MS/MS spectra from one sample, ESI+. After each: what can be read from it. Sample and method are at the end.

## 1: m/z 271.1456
159.0205	999 [C6H8O3P+];
215.0828	473 [C10H16O3P+];
57.0702	137 [C4H9+];
84.9597	77;
224.9664	62;
95.0492	57;
109.1010	43 [C8H13+];
147.1164	40;
123.1164	34;
257.9049	32;
242.9083	28;
242.9761	26;
160.0235	26;
91.0542	25;
97.1007	19;
141.0101	16;
256.9022	14;
212.9002	14;
95.0849	13;
201.9174	13;
193.1931	12;
216.0859	11
What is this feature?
C14H24O3P+; most likely C14H23O3P as [M+H]+. No structure assigned. Likely class: Benzene and substituted derivatives.
Chance of each structure for C14H23O3P [M+H]+: (2,4-ditert-butylphenyl) dihydrogen phosphite, CC(C)(C)c1ccc(OP(O)O)c(C(C)(C)C)c1 (0.36); other (0.64)

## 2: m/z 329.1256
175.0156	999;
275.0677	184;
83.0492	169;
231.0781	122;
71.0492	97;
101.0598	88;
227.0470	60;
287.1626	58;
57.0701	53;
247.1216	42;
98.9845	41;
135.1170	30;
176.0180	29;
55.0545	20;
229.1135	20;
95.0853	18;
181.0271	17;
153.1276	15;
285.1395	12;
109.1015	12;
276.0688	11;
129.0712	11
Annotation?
By mass alone: 101.0598 C5H9O2+, 83.0492 C5H7O+, 71.0492 C4H7O+, 57.0701 C4H9+. No formula scored well. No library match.

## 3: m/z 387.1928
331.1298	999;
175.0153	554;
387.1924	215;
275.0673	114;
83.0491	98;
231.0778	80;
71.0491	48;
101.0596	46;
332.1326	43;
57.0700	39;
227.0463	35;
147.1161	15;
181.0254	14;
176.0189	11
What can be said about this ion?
Best ion formula, uncertain: C21H27N2O5+.

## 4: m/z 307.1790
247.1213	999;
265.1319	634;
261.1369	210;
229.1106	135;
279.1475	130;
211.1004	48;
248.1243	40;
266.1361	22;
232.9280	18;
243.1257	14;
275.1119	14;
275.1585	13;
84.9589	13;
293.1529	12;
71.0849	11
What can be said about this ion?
Likely metal adduct ion.

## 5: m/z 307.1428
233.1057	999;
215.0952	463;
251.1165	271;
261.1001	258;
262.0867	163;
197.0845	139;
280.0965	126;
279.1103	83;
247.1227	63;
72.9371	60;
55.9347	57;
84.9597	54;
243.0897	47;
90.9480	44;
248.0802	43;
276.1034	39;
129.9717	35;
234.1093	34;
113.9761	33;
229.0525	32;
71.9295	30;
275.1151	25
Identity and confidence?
Likely iron adduct ion: FeC10H27N4O3+.

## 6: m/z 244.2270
135.1168	999;
95.0854	992 [C7H11+];
157.0977	747;
109.1012	735 [C8H13+];
153.1269	724;
107.0850	331 [C8H11+];
231.0421	328;
84.9596	273;
191.1793	273 [C14H23+];
97.0644	269 [C6H9O+];
121.1014	239 [C9H13+];
209.1898	236 [C14H25O+];
226.1799	235;
83.0854	227 [C6H11+];
125.0960	217 [C8H13O+];
217.0313	189;
93.0700	174 [C7H9+];
244.2237	153;
59.0493	152 [C3H7O+];
69.0697	150 [C5H9+];
57.0701	146 [C4H9+];
111.0805	123 [C7H11O+]
Identity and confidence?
C14H30NO2+; most likely C14H26O2 as [M+NH4]+. No structure assigned.

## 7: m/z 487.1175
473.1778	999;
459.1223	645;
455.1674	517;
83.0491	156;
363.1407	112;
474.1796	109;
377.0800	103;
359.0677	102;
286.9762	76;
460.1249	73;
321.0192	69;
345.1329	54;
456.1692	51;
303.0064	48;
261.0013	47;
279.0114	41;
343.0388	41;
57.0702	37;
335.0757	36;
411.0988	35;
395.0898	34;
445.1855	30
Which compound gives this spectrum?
Neutral losses: CO to 459.1223. By mass alone: 83.0491 C5H7O+. No formula scored well. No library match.

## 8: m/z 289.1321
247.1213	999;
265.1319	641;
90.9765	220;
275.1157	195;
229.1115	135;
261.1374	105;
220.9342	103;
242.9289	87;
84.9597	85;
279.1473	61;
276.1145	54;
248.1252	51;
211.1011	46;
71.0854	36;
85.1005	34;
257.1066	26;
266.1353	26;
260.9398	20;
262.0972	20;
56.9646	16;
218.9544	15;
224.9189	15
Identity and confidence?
Neutral losses: CO to 261.1374, C2H2O to 247.1213, C2H4O2 to 229.1115. No formula scored well. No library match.

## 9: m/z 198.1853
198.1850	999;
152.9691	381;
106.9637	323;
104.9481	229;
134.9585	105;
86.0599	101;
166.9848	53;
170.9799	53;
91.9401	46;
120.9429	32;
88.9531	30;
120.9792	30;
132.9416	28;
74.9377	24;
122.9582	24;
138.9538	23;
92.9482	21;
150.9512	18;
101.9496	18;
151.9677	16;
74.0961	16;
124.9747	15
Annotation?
Likely inorganic or metal-containing ion.

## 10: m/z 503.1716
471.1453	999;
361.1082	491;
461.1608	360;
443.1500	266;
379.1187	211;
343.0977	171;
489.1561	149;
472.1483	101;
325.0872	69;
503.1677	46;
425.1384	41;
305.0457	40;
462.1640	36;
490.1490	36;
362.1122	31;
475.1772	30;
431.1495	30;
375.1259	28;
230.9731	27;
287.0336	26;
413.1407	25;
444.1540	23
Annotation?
Neutral losses: CH4O to 471.1453, C2H2O to 461.1608, C2H4O2 to 443.1500. No formula scored well. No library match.

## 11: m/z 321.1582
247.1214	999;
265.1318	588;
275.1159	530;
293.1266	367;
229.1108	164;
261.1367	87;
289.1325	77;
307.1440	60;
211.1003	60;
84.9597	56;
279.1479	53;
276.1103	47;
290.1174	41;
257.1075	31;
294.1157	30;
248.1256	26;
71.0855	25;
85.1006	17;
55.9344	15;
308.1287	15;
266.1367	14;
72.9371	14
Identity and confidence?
Neutral losses: C2H4 to 293.1266, C2H6O to 275.1159. No formula scored well. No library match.

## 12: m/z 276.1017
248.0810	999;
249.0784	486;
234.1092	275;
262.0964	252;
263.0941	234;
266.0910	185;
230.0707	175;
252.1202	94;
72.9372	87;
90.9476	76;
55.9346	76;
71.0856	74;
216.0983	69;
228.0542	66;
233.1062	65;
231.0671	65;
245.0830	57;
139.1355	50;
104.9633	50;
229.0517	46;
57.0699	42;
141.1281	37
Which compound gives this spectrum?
Likely iron adduct ion: FeC11H24O4+.

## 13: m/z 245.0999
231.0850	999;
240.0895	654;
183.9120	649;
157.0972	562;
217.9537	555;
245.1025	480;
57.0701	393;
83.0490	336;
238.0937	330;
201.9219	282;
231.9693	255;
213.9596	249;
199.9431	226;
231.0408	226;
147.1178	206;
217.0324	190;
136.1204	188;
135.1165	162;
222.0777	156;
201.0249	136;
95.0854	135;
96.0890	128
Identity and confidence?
By mass alone: 95.0854 C7H11+, 83.0490 C5H7O+, 57.0701 C4H9+. No formula scored well. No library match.

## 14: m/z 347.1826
347.1823	999 [precursor];
291.1199	370 [C14H20NaO5+];
273.1097	258 [C14H18NaO4+];
315.1490	122;
88.9525	58;
229.1796	33 [C13H25O3+];
333.1618	30;
161.0294	27;
207.0505	23;
135.1173	22 [C10H15+];
192.9799	21;
233.0673	21;
292.1239	18;
80.9478	17;
297.1357	15;
164.9842	13;
148.9863	13;
334.1628	12;
285.2966	12;
84.9590	10;
106.9644	9;
290.8734	9
What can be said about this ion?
C18H28NaO5+; most likely C18H28O5 as [M+Na]+. No structure assigned.

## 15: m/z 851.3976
437.1931	999 [C24H30NaO6+];
438.1960	117;
303.1211	35
What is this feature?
Best ion formula, uncertain: C48H60NaO12+.

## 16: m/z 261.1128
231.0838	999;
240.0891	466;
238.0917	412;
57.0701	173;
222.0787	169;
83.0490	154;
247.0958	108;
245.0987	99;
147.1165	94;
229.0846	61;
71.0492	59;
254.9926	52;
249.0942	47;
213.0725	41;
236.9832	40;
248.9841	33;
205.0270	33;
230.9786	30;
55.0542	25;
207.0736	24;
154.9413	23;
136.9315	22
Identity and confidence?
By mass alone: 147.1165 C11H15+, 83.0490 C5H7O+, 71.0492 C4H7O+, 57.0701 C4H9+. No formula scored well. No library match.

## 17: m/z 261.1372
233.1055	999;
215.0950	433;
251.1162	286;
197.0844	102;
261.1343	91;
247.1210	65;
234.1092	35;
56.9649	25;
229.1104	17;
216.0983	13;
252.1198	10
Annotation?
Likely metal adduct ion.

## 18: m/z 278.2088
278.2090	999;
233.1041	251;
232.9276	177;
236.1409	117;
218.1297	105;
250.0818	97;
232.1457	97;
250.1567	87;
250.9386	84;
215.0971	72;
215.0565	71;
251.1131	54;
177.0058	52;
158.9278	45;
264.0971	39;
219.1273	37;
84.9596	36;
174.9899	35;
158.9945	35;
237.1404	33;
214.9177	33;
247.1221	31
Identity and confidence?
No formula scored well. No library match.

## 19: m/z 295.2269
295.2246	999 [precursor];
277.2163	461 [C18H29O2+];
163.0322	387;
133.0766	381;
235.1074	113;
151.1114	105 [C10H15O+];
248.8994	103;
81.0698	95 [C6H9+];
99.0806	91 [C6H11O+];
71.0856	89 [C5H11+];
95.0855	81 [C7H11+];
67.0542	75 [C5H7+];
165.1275	74 [C11H17O+];
93.0702	72 [C7H9+];
109.1014	70 [C8H13+];
121.1011	70 [C9H13+];
84.9594	61;
266.9114	61;
107.0860	60 [C8H11+];
237.1263	52;
137.0951	51 [C9H13O+];
192.9108	49
What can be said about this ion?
C18H31O3+; most likely C18H30O3 as [M+H]+. No structure assigned.

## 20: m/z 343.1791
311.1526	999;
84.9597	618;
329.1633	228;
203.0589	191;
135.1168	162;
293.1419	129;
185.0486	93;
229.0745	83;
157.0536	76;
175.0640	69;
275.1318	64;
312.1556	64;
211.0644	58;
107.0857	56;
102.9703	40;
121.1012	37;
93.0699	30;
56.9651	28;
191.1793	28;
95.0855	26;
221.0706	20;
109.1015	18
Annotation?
Neutral losses: CH4O to 311.1526. By mass alone: 135.1168 C10H15+, 107.0857 C8H11+. No formula scored well. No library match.

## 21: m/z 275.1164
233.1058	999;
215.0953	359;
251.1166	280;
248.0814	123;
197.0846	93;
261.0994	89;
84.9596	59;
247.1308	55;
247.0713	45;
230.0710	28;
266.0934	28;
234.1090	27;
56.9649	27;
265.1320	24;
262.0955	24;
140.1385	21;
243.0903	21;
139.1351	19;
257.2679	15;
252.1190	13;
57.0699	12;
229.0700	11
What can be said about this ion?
Neutral losses: C2H2O to 233.1058, C2H4O2 to 215.0953. No formula scored well. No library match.

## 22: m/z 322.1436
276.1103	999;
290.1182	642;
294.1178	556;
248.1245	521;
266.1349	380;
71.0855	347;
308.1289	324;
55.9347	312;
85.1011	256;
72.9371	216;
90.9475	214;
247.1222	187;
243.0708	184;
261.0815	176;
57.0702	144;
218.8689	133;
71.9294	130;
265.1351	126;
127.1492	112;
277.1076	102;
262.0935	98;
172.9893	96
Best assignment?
Neutral losses: CH4O to 290.1182. By mass alone: 85.1011 C6H13+, 71.0855 C5H11+, 57.0702 C4H9+. No formula scored well. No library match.
